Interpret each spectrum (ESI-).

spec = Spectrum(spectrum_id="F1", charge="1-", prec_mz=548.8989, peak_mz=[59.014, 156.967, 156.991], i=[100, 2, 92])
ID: Probably not a sample metabolite as such: salt cluster ion, C6H12O18P2Na5-. Confidence 0.90. RT = 8.1 min Energy setting: 77.

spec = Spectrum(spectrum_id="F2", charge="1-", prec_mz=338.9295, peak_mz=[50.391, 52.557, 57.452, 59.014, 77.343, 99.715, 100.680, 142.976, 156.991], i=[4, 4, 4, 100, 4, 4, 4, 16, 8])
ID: Probably not a sample metabolite as such: salt cluster ion, C5H10O10PK2-. Confidence 0.94. RT = 8.1 min Energy setting: 77.

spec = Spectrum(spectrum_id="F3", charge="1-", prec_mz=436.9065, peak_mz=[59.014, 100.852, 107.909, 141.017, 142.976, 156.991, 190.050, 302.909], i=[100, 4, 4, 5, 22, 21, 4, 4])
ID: Probably not a sample metabolite as such: salt cluster ion, C5H7O14PNa5-. Confidence 0.85. RT = 8.1 min Energy setting: 77.

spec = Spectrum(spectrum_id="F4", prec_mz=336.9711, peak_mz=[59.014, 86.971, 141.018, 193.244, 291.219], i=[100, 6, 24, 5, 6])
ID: Probably not a sample metabolite as such: salt cluster ion, C8H12O8NaK2-. This scan alone may not settle the call. Confidence 0.77. RT = 8.1 min Energy setting: 77.

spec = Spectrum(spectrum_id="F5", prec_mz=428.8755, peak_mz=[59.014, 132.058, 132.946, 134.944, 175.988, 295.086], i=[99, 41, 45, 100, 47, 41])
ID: Ion formula probably C16H6BrCl2O5-. The selected precursor is its M+2 isotope peak. RT = 8.1 min Energy setting: 77.

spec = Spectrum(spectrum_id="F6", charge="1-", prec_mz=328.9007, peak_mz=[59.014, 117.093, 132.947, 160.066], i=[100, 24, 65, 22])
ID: Probably not a sample metabolite as such: salt cluster ion, C4H9O8ClPK2-. This scan alone may not settle the call. Confidence 0.90. RT = 8.1 min Energy setting: 77.

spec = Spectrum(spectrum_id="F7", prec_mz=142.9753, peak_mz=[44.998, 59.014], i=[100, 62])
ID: Probably not a sample metabolite as such: salt cluster ion, C3H4O4K-. Confidence 0.97. RT = 8.1 min Energy setting: 77.

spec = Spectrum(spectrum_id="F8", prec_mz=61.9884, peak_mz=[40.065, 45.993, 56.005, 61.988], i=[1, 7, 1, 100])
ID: Composition NO3-; not identified further. Possibly formed in the source. RT = 8.1 min Energy setting: 77.

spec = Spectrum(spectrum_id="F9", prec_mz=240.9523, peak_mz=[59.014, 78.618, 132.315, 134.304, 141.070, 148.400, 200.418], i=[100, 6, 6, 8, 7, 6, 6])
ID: Probably not a sample metabolite as such: salt cluster ion, C5H7O6K2-. This scan alone may not settle the call. Confidence 0.95. RT = 8.2 min Energy setting: 77.

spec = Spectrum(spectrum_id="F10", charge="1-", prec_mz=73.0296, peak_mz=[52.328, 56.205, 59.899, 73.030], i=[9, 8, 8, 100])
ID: Ion formula probably C3H5O2-. This scan alone may not settle the call. RT = 8.2 min Energy setting: 77.

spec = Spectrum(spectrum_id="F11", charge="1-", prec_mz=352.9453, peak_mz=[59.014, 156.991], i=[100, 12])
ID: Probably not a sample metabolite as such: salt cluster ion, C6H12O10PK2-. Confidence 0.96. RT = 8.2 min Energy setting: 77.

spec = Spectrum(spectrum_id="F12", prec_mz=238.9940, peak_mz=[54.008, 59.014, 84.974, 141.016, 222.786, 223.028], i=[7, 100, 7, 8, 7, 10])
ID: Probably not a sample metabolite as such: salt cluster ion, C4H9O8PNa-. Confidence 0.97. RT = 8.2 min Energy setting: 77.

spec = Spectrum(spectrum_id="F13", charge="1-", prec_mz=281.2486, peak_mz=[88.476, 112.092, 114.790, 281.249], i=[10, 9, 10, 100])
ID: Composition C18H33O2-; not identified further. This scan alone may not settle the call. RT = 8.2 min Energy setting: 77.

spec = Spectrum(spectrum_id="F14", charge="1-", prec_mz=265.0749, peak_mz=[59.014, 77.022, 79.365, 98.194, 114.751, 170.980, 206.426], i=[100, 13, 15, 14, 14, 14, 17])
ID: Ion formula probably C10H17O6S-. Confidence 0.67. RT = 8.2 min Energy setting: 77.

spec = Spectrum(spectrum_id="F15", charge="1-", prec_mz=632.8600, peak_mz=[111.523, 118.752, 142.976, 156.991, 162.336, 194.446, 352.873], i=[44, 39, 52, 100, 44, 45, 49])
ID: Probably not a sample metabolite as such: salt cluster ion, C10H17O14SCl2Na4K2-. This scan alone may not settle the call. Confidence 0.78. RT = 8.2 min Energy setting: 77.

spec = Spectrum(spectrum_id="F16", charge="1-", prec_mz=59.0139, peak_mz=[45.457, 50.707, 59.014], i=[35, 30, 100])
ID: Composition C2H3O2-; not identified further. This scan alone may not settle the call. RT = 8.2 min Energy setting: 77.

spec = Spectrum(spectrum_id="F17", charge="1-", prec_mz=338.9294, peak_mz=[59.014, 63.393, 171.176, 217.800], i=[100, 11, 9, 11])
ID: Probably not a sample metabolite as such: salt cluster ion, C5H10O10PK2-. This scan alone may not settle the call. Confidence 0.92. RT = 8.2 min Energy setting: 77.

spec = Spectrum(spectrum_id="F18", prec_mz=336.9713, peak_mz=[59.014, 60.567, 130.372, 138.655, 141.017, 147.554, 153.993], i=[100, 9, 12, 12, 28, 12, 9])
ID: Probably not a sample metabolite as such: salt cluster ion, C8H12O8NaK2-. This scan alone may not settle the call. Confidence 0.77. RT = 8.2 min Energy setting: 77.

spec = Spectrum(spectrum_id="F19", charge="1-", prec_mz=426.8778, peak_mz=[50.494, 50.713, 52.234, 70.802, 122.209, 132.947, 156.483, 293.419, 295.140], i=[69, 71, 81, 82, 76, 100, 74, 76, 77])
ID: Ion formula probably C16H6BrCl2O5-. This scan alone may not settle the call. Much of the strong signal is not assigned to this ion. RT = 8.2 min Energy setting: 77.

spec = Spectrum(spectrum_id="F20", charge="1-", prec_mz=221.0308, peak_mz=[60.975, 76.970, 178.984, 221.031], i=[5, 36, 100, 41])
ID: Reads as inorganic or metal-containing ion. Confidence 0.80. RT = 8.2 min Energy setting: 77.

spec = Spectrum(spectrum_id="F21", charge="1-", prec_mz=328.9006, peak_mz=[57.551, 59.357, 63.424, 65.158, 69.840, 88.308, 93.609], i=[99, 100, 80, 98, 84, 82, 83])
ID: Probably not a sample metabolite as such: salt cluster ion, C4H9O8ClPK2-. This scan alone may not settle the call. Confidence 0.83. RT = 8.2 min Energy setting: 77.

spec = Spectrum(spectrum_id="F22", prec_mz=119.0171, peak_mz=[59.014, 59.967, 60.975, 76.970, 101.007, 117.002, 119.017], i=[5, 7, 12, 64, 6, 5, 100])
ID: Ion formula probably C4H7O2S-. Class: Sulfonyls. Confidence 0.51. The spectrum may be mixed. RT = 8.2 min Energy setting: 77.

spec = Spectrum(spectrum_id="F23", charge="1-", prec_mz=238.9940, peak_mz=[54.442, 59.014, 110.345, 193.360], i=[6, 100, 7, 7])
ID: Probably not a sample metabolite as such: salt cluster ion, C4H9O8PNa-. This scan alone may not settle the call. Confidence 0.95. RT = 8.2 min Energy setting: 77.

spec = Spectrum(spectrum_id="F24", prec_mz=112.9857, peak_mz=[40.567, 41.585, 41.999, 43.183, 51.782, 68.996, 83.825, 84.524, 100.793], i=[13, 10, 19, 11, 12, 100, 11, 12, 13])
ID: [M-H]- of C2HF3O2; best candidate, uncertain: Trifluoroacetic acid, O=C(O)C(F)(F)F. Class: Carboxylic acids and derivatives. Confidence 0.52. RT = 8.2 min Energy setting: 77.
Possible structures for C2HF3O2 [M-H]- (probability): Trifluoroacetic acid, O=C(O)C(F)(F)F 0.52 | something else 0.48

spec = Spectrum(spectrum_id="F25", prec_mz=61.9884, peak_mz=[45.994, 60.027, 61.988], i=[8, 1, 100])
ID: Composition NO3-; not identified further. Possibly formed in the source. RT = 8.2 min Energy setting: 77.

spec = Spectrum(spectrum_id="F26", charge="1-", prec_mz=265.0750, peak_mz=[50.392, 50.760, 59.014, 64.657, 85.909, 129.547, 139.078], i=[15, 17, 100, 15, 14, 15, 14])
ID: Ion formula probably C10H17O6S-. This scan alone may not settle the call. Confidence 0.81. RT = 8.2 min Energy setting: 77.

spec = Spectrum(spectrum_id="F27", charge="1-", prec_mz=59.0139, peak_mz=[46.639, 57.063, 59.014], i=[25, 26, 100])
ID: Composition C2H3O2-; not identified further. This scan alone may not settle the call. RT = 8.2 min Energy setting: 77.

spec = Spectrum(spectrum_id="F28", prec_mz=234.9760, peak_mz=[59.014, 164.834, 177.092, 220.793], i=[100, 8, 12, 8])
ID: Reads as inorganic or metal-containing ion. This scan alone may not settle the call. Confidence 0.78. RT = 8.2 min Energy setting: 77.

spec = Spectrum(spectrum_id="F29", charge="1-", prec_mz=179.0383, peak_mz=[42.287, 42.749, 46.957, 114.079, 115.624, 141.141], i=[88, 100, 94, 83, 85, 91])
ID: Ion formula probably C6H11O4S-. Another ion of the same compound would help confirm this. Much of the strong signal is not assigned to this ion. RT = 8.2 min Energy setting: 77.

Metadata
Sample origin: Escherichia coli
Acquired on: Thermo Orbitrap Exploris 240
Sample metadata: material: bacterial cell pellet; time: 2 h; strain: clinical isolate; treatment: untreated growth control; timepoint: 2h; sample source: E coli bacteria medium supernatant
Title: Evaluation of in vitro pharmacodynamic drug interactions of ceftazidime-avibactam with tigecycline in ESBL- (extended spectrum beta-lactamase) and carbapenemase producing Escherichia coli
